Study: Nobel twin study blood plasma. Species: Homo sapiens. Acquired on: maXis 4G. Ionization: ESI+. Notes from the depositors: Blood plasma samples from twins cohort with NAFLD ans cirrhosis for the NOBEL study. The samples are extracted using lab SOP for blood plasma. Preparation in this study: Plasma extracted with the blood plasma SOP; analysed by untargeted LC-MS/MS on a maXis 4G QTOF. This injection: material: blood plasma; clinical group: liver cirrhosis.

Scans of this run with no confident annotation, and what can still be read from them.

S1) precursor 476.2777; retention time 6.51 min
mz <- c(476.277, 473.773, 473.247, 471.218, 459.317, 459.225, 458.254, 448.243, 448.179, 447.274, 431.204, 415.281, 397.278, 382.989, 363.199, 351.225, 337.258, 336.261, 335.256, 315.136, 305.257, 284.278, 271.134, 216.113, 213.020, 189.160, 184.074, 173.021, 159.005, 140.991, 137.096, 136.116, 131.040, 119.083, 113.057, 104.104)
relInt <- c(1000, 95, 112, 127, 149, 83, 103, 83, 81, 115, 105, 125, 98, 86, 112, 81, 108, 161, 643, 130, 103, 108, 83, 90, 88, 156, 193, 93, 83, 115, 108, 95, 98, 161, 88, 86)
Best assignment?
Composition C23H43NO7P+; not identified further. This scan alone may not settle the call.

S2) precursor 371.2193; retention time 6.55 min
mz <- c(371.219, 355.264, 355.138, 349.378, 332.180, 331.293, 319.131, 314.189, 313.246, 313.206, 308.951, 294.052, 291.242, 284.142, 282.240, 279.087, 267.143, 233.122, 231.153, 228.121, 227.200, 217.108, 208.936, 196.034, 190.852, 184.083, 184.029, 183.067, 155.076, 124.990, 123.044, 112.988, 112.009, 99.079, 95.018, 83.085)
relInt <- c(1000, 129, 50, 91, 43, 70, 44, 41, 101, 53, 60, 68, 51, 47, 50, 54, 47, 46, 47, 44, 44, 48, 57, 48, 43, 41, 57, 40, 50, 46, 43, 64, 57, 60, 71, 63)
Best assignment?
Tentative composition C21H32NaO4+. This scan alone may not settle the call.

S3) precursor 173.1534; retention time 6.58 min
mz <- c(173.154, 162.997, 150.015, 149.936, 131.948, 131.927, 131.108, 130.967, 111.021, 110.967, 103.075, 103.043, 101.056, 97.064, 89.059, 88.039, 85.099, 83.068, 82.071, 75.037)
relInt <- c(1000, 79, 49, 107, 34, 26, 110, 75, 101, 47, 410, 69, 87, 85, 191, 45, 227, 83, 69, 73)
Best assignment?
C10H21O2+; most likely C10H20O2 as [M+H]+. No structure assigned.

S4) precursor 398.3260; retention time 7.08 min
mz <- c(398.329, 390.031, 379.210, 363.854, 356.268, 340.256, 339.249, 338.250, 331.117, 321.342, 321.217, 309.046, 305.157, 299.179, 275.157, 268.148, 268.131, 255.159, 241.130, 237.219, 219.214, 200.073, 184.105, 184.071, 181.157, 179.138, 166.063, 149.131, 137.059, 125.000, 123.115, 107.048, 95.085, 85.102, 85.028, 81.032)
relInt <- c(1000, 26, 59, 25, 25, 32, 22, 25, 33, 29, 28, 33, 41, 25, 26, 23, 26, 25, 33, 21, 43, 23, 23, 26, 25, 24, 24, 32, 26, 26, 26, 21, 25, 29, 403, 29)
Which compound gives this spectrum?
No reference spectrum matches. No formula scored well. By mass alone: 95.085 C7H11+, 85.028 C4H5O2+.

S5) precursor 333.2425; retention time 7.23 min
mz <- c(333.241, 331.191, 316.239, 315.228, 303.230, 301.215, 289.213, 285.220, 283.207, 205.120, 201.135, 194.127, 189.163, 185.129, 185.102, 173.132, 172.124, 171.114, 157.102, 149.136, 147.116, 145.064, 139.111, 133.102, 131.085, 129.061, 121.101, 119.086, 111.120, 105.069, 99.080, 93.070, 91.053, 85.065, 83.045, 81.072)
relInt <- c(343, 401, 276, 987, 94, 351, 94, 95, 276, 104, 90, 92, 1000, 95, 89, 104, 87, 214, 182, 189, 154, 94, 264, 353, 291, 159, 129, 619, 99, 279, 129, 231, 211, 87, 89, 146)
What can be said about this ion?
Composition C21H33O3+; not identified further.

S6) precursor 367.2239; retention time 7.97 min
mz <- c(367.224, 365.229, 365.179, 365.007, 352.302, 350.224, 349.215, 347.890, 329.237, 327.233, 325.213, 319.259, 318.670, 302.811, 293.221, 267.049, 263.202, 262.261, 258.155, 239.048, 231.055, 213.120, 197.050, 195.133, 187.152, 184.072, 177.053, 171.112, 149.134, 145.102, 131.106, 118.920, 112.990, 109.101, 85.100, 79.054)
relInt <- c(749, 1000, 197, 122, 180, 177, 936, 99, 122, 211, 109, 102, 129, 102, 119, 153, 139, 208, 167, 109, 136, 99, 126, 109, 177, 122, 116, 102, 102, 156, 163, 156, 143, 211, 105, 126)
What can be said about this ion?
Tentative composition C22H32NaO3+.

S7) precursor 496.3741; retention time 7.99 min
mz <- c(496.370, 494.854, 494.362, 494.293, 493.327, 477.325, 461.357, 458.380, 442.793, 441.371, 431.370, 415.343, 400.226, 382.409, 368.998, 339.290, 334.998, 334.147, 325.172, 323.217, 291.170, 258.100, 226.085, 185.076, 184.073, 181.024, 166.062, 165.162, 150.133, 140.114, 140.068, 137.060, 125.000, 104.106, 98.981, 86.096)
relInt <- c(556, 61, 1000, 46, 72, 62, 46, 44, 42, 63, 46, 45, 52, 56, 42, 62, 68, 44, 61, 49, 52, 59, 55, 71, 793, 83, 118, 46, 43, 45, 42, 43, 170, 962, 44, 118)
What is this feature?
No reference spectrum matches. No formula scored well. By mass alone: 104.106 C5H14NO+, 86.096 C5H12N+. Possible markers: 104.106 (choline).

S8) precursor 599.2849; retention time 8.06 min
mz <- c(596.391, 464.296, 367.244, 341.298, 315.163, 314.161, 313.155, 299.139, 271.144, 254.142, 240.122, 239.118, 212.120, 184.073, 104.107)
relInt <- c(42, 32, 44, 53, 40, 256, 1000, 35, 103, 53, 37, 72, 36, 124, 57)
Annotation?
[M+H]+ of C34H38N4O6; a weak lead is C=CC1=C(C)C(=Cc2[nH]c(Cc3[nH]c(C=C4NC(=O)C(C=C)=C4C)c(C)c3CCC(=O)OC)c(CCC(=O)O)c2C)NC1=O or something close to it.
Assigned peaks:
m/z 104.107 C5H14NO+
m/z 184.073 C9H12O4+•
m/z 271.144 C16H19N2O2+
m/z 313.155 C21H19N3+•
Chance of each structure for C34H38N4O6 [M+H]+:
C=CC1=C(C)C(=Cc2[nH]c(Cc3[nH]c(C=C4NC(=O)C(C)=C4C=C)c(C)c3CCC(=O)O)c(CCC(=O)OC)c2C)NC1=O, p=0.21
C=CC1=C(C)C(=Cc2[nH]c(Cc3[nH]c(C=C4NC(=O)C(C)=C4C=C)c(C)c3CCC(=O)OC)c(CCC(=O)O)c2C)NC1=O, p=0.07
C=CC1=C(C)C(=O)NC1=Cc1[nH]c(Cc2[nH]c(C=C3NC(=O)C(C)=C3C=C)c(C)c2CCC(=O)OC)c(CCC(=O)O)c1C, p=0.07
COc1cc(-c2ccc(N(C)CCN(C)c3ccc(-c4cc(OC)c(C(C)=O)c(OC)c4)nc3)cn2)cc(OC)c1C(C)=O, p=0.06
C=CC1=C(C)C(=Cc2[nH]c(Cc3[nH]c(C=C4NC(=O)C(C=C)=C4C)c(C)c3CCC(=O)OC)c(CCC(=O)O)c2C)NC1=O, p=0.04
not listed, p=0.55

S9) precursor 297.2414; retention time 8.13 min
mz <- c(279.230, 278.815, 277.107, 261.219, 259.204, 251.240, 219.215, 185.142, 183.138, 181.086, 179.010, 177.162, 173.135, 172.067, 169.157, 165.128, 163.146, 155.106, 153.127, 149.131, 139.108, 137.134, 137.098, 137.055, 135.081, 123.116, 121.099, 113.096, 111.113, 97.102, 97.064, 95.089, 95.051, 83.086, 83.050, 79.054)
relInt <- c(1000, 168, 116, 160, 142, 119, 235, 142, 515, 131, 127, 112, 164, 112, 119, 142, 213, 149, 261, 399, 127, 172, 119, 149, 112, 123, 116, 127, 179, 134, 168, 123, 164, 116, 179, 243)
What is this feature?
Composition C18H33O3+; not identified further.

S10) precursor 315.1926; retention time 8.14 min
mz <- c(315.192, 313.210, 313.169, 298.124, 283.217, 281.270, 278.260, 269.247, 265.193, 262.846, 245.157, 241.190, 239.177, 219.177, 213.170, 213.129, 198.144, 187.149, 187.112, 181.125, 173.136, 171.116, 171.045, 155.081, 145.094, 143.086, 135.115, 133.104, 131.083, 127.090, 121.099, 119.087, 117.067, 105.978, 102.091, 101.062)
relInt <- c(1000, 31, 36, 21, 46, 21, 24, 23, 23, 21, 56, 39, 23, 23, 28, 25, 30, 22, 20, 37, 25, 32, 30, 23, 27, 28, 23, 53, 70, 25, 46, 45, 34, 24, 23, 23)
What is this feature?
Tentative composition C18H28NaO3+. This ion alone may not settle the call.

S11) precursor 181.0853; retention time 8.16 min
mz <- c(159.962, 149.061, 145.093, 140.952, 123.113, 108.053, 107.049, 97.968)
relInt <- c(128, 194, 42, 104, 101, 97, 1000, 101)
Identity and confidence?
Tentative composition C10H13O3+. This scan alone may not settle the call.
Assigned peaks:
m/z 107.049 C7H7O+ (C3H6O2 lost)

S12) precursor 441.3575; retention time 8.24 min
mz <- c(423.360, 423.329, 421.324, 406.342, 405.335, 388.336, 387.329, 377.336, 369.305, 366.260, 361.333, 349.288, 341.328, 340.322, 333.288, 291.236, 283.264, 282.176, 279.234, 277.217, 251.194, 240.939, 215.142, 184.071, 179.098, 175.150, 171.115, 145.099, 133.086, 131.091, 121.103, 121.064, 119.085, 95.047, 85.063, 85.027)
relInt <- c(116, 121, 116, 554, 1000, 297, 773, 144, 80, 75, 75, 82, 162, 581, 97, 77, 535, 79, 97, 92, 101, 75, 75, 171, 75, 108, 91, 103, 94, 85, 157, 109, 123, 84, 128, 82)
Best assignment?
Composition C26H49O5+; not identified further.

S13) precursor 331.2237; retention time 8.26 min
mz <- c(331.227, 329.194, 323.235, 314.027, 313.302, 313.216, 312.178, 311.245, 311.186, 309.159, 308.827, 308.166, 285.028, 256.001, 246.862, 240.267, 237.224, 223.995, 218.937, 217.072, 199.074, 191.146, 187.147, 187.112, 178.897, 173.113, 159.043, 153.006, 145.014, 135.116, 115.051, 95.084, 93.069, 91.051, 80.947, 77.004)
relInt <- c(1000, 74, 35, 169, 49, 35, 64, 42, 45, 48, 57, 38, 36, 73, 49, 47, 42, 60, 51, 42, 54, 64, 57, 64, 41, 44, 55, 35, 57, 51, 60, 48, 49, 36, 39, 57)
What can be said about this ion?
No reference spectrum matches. No formula scored well. By mass alone: 135.116 C10H15+, 93.069 C7H9+.

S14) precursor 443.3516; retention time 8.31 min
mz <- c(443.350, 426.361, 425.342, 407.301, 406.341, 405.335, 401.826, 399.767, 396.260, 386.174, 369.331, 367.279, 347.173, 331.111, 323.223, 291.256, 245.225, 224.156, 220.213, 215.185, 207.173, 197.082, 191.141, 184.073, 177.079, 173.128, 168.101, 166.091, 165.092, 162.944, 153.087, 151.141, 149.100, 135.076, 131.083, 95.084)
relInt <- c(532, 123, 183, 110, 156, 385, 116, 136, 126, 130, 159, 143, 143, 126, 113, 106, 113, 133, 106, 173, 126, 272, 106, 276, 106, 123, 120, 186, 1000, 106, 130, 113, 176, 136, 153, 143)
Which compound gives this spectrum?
Composition C29H47O3+; not identified further. Some main peaks are unassigned, so the spectrum may be mixed.

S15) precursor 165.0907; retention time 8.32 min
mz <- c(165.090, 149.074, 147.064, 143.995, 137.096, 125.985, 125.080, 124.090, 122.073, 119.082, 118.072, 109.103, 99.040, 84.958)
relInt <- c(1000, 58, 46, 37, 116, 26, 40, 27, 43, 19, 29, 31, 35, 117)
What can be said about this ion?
C10H13O2+; most likely C10H12O2 as [M+H]+. No structure assigned.

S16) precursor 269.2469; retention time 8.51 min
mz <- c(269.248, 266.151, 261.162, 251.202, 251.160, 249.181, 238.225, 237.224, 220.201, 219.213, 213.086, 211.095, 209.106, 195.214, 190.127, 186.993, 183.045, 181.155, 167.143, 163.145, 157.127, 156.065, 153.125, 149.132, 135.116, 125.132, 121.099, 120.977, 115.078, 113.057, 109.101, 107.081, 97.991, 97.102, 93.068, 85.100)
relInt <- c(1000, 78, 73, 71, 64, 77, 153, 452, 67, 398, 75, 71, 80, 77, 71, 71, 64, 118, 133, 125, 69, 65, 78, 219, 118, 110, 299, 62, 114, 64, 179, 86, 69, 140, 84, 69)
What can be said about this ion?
Composition C17H33O2+; not identified further. Some main peaks are unassigned, so the spectrum may be mixed.
